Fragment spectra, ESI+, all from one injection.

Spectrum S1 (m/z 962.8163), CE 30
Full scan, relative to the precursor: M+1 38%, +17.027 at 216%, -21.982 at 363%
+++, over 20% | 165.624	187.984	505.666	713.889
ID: Ion formula probably C62H108NO6+. A better scan would help confirm this. Some main peaks are unassigned, so the spectrum may be mixed. tR 1236 s.

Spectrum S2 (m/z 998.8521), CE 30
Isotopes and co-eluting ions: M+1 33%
+++, over 20% | 310.309 [C20H40NO+]	591.571 [C39H75O3+]
++, 5 to 20% | 368.231	592.577
ID: Ion C59H117NO8P+, likely [M+H]+ of C59H116NO8P; structure open. Likely class: Glycerophospholipids. Confidence 0.86. tR 1234 s.
Structure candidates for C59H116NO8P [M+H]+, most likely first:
  CCCCCCC=CCCCCCCCCCC(=O)OC(COCCCCCCCCCCCCCCCCCC)COP(=O)(O)OCCNC(=O)CCCCCCCCCCCCCCCCC, p=13%
  other, p=87%

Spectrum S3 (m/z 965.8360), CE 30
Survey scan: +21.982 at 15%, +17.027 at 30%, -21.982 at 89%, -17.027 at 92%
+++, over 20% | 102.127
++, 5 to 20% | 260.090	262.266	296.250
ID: Ion formula probably C62H110NO6+. What was isolated is the M+1 isotope of that ion. Confidence 0.71. tR 1235 s.

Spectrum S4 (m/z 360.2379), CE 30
+++, over 20% | 88.112 [C5H14N+]	102.128 [C6H16N+]
++, 5 to 20% | 50.918	82.009	104.052	198.175	224.011	291.031
ID: Ion formula probably C18H34NO6+. A better scan would help confirm this. Confidence 0.84. tR 1236 s.

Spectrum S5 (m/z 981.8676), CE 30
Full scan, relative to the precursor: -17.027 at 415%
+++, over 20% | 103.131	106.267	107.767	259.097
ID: Ion formula probably C63H114NO6+. What was isolated is the M+1 isotope of that ion. tR 1234 s.

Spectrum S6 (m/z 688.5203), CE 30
+++, over 20% | 89.060 [C4H9O2+]	133.086 [C6H13O3+]
++, 5 to 20% | 88.113	101.863	102.128	119.969	686.857
ID: Ion C34H74NO12+, likely [M+NH4]+ of C34H70O12; structure open. Confidence 0.74. tR 1234 s.
Structure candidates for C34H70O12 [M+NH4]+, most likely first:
  CCCCCCCCCCCCOCCOCCOCCOCCOCCOCCOCCOCCOCCOCCOCCO, p=20%
  CCCCCCCOCCOCCOCCOCCOCCOCCOCCOCCOCCOCCOCCOCCCCC, p=4%
  CCCCCCOCCOCCOCCOCCOCCOCCOCCOCCOCCOCCOCCOCCCCCC, p=3%
  other, p=73%

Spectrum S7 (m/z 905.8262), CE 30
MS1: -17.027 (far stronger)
+++, over 20% | 102.127 [C6H16N+]	103.131	109.101 [C8H13+]	287.237 [C20H31O+]
++, 5 to 20% | 95.085 [C7H11+]	107.086 [C8H11+]	126.117
ID: Ion formula probably C56H109N2O6+. This ion alone may not settle the call. Confidence 0.75. tR 1234 s.

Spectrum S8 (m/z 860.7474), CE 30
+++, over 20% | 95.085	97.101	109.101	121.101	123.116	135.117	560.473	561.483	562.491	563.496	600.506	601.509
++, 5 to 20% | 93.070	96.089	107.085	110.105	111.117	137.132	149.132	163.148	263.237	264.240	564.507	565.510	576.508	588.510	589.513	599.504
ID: Low-mass fragments fit 163.148 C12H19+, 149.132 C11H17+, 137.132 C10H17+, 135.117 C10H15+, 123.116 C9H15+, 121.101 C9H13+, 109.101 C8H13+, 107.085 C8H11+, 97.101 C7H13+, 95.085 C7H11+, 93.070 C7H9+. tR 1234 s.

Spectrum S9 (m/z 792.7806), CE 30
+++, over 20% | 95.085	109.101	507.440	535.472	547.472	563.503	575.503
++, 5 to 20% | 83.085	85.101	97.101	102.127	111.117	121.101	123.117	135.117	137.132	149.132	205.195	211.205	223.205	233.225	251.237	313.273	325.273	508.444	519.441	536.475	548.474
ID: Low-mass fragments fit 149.132 C11H17+, 137.132 C10H17+, 135.117 C10H15+, 123.117 C9H15+, 121.101 C9H13+, 111.117 C8H15+, 109.101 C8H13+, 102.127 C6H16N+, 97.101 C7H13+, 95.085 C7H11+, 85.101 C6H13+, 83.085 C6H11+. The spectrum may be mixed. tR 1234 s.

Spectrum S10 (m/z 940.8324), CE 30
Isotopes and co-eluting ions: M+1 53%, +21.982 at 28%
+++, over 20% | 102.128
++, 5 to 20% | 205.035	603.532 [C39H71O4+]
ID: Ion formula probably C60H110NO6+. Confidence 0.82. tR 1235 s.

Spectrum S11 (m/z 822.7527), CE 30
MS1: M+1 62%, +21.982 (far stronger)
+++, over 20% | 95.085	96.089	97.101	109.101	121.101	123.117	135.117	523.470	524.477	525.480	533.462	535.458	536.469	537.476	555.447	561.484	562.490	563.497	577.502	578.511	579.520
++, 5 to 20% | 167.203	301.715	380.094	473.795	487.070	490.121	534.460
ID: Low-mass fragments fit 123.117 C9H15+, 121.101 C9H13+, 109.101 C8H13+, 97.101 C7H13+, 95.085 C7H11+. tR 1235 s.

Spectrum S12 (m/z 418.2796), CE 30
+++, over 20% | 88.112 [C5H14N+]	102.127 [C6H16N+]
++, 5 to 20% | 70.523	79.637	84.412	87.498	103.912	136.799	307.634
ID: Ion formula probably C21H40NO7+. This ion alone may not settle the call. Confidence 0.71. tR 1234 s.

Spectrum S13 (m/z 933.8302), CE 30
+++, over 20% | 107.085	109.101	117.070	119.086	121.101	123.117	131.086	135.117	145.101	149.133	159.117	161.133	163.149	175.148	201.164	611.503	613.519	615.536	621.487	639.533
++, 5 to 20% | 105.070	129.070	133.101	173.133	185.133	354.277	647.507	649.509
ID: Low-mass fragments fit 173.133 C13H17+, 145.101 C11H13+, 133.101 C10H13+, 131.086 C10H11+, 129.070 C10H9+, 123.117 C9H15+, 121.101 C9H13+, 119.086 C9H11+, 117.070 C9H9+, 109.101 C8H13+, 107.085 C8H11+, 105.070 C8H9+. The spectrum may be mixed. tR 1236 s.

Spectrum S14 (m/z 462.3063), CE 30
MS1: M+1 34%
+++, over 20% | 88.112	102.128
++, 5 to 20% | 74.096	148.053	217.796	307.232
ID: Low-mass fragments fit 88.112 C5H14N+, 74.096 C4H12N+. tR 1234 s.

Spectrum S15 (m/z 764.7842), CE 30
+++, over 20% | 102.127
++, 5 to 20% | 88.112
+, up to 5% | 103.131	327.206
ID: Low-mass fragments fit 102.127 C6H16N+, 88.112 C5H14N+. The spectrum may be mixed. tR 1236 s.

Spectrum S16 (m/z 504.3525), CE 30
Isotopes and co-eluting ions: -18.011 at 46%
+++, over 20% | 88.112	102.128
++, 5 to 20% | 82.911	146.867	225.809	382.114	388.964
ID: Low-mass fragments fit 102.128 C6H16N+, 88.112 C5H14N+. Ranked ion formulas (unconfirmed): C26H50NO8+ (score 0.27, explains 50%). tR 1234 s.

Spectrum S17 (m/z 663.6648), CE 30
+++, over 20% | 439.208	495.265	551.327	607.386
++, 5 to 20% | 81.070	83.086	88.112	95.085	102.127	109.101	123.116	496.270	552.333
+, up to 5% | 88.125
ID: Low-mass fragments fit 123.116 C9H15+, 109.101 C8H13+, 102.127 C6H16N+, 95.085 C7H11+, 88.112 C5H14N+, 83.086 C6H11+, 81.070 C6H9+. The spectrum may be mixed. tR 1236 s.

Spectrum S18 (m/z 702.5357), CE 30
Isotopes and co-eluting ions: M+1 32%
+++, over 20% | 89.059 [C4H9O2+]	133.086 [C6H13O3+]	177.113 [C8H17O4+]
++, 5 to 20% | 263.924	264.795
ID: Ion C35H76NO12+, likely [M+NH4]+ of C35H72O12; structure open. Confidence 0.81. tR 1236 s.
Structure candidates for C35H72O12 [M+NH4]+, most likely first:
  CCCCCCCCCCCCCOCCOCCOCCOCCOCCOCCOCCOCCOCCOCCOCCO, p=49%
  CC(C)CCCCCCCCCCOCCOCCOCCOCCOCCOCCOCCOCCOCCOCCOCCO, p=3%
  other, p=48%

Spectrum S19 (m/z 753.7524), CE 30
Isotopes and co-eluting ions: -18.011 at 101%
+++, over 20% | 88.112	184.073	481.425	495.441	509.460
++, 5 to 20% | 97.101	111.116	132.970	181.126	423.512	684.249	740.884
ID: Ion formula probably C48H98NO4+. What was isolated is the M+1 isotope of that ion. tR 1234 s.

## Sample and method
Species: Caenorhabditis elegans
Mass spectrometer: Thermo Orbitrap ID-X Tribrid
Sample metadata: material: whole worms (day 1 adults); medium: NGM plates with OP50, 51 mM NaCl; time: day 1 adult; method: positive mode lipidomics, C18; genotype: osm-8(dr170) ptr-23(dr180) double mutant; chromatography: Reversed phase; Thermo Accucore Vanquish C18+ UHPLC (100 x 2.1mm, 1.5um)
Title: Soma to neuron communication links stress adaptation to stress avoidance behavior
